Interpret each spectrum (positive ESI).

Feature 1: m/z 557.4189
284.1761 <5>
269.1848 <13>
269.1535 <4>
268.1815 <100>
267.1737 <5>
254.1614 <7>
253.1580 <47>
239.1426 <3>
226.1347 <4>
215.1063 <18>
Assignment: No confident formula. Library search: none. It comes off at 61.2 min.

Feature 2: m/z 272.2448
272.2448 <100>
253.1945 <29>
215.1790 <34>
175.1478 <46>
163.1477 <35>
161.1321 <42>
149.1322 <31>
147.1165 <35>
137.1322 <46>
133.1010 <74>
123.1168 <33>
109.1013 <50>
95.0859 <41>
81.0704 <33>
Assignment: No confident formula. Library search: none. It comes off at 61.0 min.

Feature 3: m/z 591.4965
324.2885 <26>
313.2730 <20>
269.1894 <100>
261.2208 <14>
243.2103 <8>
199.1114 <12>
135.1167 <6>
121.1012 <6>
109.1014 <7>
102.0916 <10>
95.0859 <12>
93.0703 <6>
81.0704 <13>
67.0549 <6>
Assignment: Fragments with one fitting formula: 135.1167 C10H15+, 109.1014 C8H13+, 102.0916 C5H12NO+, 95.0859 C7H11+. No confident formula. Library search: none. It comes off at 61.0 min.

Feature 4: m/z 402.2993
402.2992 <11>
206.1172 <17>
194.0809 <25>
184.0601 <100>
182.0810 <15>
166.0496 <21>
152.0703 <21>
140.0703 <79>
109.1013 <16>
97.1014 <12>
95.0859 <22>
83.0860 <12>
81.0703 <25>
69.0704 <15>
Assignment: Fragments with one fitting formula: 152.0703 C8H10NO2+, 140.0703 C7H10NO2+, 109.1013 C8H13+, 97.1014 C7H13+, 95.0859 C7H11+. No confident formula. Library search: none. It comes off at 61.1 min.

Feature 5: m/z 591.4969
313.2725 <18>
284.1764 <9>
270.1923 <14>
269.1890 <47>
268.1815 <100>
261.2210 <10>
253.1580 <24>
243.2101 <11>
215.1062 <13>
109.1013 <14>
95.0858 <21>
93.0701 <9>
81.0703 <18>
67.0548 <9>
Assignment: Fragments with one fitting formula: 109.1013 C8H13+, 95.0858 C7H11+, 93.0701 C7H9+. No confident formula. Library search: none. It comes off at 62.1 min.

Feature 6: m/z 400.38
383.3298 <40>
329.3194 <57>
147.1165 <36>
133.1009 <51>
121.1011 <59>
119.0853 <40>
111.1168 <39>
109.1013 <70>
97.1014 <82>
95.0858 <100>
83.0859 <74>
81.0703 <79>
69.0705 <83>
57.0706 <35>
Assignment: Fragments with one fitting formula: 147.1165 C11H15+, 133.1009 C10H13+, 119.0853 C9H11+, 111.1168 C8H15+, 109.1013 C8H13+, 97.1014 C7H13+, 95.0858 C7H11+. No confident formula. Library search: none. It comes off at 60.8 min.

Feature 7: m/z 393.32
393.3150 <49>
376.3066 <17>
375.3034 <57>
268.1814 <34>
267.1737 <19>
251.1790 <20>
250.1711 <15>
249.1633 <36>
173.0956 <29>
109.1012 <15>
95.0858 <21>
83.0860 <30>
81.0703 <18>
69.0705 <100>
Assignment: Fragments with one fitting formula: 109.1012 C8H13+, 95.0858 C7H11+. No confident formula. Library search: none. It comes off at 62.1 min.

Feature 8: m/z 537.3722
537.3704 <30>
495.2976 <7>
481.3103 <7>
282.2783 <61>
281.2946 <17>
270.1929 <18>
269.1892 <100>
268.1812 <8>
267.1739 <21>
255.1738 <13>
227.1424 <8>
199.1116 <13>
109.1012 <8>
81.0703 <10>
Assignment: The ion at 269.1892 would be the monomer if this is a proton-bound dimer. Fragments with one fitting formula: 109.1012 C8H13+. No confident formula. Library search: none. It comes off at 60.8 min.

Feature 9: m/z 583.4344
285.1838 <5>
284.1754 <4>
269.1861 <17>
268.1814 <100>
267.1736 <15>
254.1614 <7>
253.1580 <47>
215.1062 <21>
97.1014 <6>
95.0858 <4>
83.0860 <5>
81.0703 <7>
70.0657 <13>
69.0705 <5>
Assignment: Fragments with one fitting formula: 97.1014 C7H13+. No confident formula. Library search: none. It comes off at 60.9 min.

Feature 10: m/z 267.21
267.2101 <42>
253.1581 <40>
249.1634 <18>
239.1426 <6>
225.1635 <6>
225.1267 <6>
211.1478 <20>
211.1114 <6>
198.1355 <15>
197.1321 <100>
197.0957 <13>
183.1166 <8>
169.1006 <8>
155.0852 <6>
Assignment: Fragments with one fitting formula: 169.1006 C13H13+, 155.0852 C12H11+. No confident formula. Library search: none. It comes off at 61.1 min.

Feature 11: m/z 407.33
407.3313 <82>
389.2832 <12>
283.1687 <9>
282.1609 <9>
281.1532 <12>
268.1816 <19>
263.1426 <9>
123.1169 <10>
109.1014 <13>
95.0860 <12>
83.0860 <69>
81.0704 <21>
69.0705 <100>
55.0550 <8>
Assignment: Fragments with one fitting formula: 123.1169 C9H15+, 109.1014 C8H13+. No confident formula. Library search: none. It comes off at 61.4 min.

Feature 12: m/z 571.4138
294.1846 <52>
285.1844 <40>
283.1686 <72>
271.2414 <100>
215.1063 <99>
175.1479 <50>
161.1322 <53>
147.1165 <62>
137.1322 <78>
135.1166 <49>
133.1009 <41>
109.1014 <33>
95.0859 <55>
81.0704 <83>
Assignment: Fragments with one fitting formula: 161.1322 C12H17+, 147.1165 C11H15+, 137.1322 C10H17+, 135.1166 C10H15+, 133.1009 C10H13+, 109.1014 C8H13+. No confident formula. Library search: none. It comes off at 60.8 min.

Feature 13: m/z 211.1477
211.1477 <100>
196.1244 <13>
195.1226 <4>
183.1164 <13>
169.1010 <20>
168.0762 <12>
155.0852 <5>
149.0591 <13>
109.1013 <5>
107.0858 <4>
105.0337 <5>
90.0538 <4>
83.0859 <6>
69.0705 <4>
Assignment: Fragments with one fitting formula: 169.1010 C13H13+, 155.0852 C12H11+, 109.1013 C8H13+, 107.0858 C8H11+. No confident formula. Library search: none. It comes off at 61.2 min.

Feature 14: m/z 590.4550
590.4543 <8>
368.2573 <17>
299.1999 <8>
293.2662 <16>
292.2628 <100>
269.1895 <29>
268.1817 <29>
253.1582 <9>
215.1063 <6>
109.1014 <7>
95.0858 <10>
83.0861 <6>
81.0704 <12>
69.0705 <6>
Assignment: Fragments with one fitting formula: 109.1014 C8H13+, 95.0858 C7H11+. No confident formula. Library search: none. It comes off at 61.4 min.

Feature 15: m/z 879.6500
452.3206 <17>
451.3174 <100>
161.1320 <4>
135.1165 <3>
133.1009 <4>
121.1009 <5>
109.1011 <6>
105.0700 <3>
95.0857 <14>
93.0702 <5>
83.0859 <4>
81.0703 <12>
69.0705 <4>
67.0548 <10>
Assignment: Fragments with one fitting formula: 109.1011 C8H13+, 95.0857 C7H11+. No confident formula. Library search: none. It comes off at 61.0 min.

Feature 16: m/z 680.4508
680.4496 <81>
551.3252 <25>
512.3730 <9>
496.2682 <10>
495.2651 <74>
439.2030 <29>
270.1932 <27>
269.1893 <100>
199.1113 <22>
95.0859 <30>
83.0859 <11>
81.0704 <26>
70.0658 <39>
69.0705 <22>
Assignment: Fragments with one fitting formula: 95.0859 C7H11+. No confident formula. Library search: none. It comes off at 60.8 min.

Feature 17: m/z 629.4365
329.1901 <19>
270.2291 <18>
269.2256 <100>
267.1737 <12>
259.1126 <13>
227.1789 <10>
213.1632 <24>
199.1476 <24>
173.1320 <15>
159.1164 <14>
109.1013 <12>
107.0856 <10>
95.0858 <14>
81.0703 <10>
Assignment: Fragments with one fitting formula: 173.1320 C13H17+, 159.1164 C12H15+, 109.1013 C8H13+, 107.0856 C8H11+, 95.0858 C7H11+. No confident formula. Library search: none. It comes off at 61.7 min.

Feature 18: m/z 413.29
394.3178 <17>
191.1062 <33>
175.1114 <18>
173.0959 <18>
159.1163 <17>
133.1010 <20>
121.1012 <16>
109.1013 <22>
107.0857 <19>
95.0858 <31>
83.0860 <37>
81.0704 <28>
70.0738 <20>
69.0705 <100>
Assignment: Fragments with one fitting formula: 159.1163 C12H15+, 133.1010 C10H13+, 109.1013 C8H13+, 107.0857 C8H11+, 95.0858 C7H11+. No confident formula. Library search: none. It comes off at 61.2 min.

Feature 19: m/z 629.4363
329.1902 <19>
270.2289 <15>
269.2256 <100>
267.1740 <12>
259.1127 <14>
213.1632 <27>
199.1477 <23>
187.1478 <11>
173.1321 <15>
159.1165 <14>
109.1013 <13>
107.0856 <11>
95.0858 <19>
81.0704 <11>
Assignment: Fragments with one fitting formula: 173.1321 C13H17+, 159.1165 C12H15+, 109.1013 C8H13+, 107.0856 C8H11+, 95.0858 C7H11+. No confident formula. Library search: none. It comes off at 61.4 min.

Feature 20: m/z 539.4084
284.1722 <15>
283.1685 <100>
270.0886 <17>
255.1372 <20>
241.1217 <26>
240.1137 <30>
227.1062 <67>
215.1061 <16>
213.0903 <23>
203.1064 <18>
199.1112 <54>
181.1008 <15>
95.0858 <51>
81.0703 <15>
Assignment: Fragments with one fitting formula: 95.0858 C7H11+. No confident formula. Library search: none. It comes off at 61.7 min.

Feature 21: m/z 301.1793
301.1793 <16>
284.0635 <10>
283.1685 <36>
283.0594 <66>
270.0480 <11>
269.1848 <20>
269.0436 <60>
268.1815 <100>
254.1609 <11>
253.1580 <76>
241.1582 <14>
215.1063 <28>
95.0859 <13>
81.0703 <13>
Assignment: Fragments with one fitting formula: 95.0859 C7H11+. No confident formula. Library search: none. It comes off at 61.6 min.

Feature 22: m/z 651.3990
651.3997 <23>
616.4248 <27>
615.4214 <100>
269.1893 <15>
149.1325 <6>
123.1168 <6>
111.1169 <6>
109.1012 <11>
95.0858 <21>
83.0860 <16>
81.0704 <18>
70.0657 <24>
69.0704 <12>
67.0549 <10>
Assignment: Fragments with one fitting formula: 149.1325 C11H17+, 123.1168 C9H15+, 111.1169 C8H15+, 109.1012 C8H13+, 95.0858 C7H11+. No confident formula. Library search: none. It comes off at 61.9 min.

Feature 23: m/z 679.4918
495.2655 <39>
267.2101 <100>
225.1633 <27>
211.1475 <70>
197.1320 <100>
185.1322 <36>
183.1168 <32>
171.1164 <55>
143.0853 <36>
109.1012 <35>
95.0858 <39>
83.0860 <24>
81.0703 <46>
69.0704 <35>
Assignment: Fragments with one fitting formula: 171.1164 C13H15+, 143.0853 C11H11+, 109.1012 C8H13+, 95.0858 C7H11+. No confident formula. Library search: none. It comes off at 61.3 min.

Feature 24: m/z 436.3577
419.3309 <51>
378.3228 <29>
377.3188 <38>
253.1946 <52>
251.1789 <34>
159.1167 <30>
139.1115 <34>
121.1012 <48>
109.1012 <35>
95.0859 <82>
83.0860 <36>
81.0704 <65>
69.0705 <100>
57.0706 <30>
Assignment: Fragments with one fitting formula: 159.1167 C12H15+, 139.1115 C9H15O+, 109.1012 C8H13+, 95.0859 C7H11+. No confident formula. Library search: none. It comes off at 61.2 min.

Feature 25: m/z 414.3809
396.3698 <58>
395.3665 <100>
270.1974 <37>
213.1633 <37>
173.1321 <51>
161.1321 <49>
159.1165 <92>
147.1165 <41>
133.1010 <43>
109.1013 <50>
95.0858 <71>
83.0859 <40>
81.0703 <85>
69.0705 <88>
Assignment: Fragments with one fitting formula: 173.1321 C13H17+, 161.1321 C12H17+, 159.1165 C12H15+, 147.1165 C11H15+, 133.1010 C10H13+, 109.1013 C8H13+, 95.0858 C7H11+. No confident formula. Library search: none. It comes off at 62.4 min.

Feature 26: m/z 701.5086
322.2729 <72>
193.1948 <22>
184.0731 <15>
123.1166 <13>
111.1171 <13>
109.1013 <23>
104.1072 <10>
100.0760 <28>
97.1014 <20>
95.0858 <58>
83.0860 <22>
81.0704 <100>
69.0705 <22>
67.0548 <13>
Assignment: Fragments with one fitting formula: 123.1166 C9H15+, 111.1171 C8H15+, 109.1013 C8H13+, 104.1072 C5H14NO+, 100.0760 C5H10NO+, 97.1014 C7H13+, 95.0858 C7H11+. No confident formula. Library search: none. It comes off at 61.5 min.

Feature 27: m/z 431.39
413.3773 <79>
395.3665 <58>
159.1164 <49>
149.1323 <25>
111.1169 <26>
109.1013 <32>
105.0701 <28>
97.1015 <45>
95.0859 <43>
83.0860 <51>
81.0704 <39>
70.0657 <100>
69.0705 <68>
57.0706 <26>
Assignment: Fragments with one fitting formula: 159.1164 C12H15+, 149.1323 C11H17+, 111.1169 C8H15+, 109.1013 C8H13+, 105.0701 C8H9+, 97.1015 C7H13+, 95.0859 C7H11+. No confident formula. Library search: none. It comes off at 62.4 min.

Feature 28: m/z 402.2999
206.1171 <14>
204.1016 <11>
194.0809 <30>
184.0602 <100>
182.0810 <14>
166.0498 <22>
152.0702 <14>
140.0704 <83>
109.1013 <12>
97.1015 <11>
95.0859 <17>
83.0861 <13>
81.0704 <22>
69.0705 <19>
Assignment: Fragments with one fitting formula: 152.0702 C8H10NO2+, 140.0704 C7H10NO2+, 109.1013 C8H13+, 97.1015 C7H13+. No confident formula. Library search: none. It comes off at 61.5 min.

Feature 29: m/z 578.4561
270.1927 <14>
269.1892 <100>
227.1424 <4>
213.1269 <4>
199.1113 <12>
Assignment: No confident formula. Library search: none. It comes off at 61.8 min.

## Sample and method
Species: Aspergillus wentii
MS platform: Q Exactive
Study: FAC-MS A terreus
Tags: FAC-MS
Accession: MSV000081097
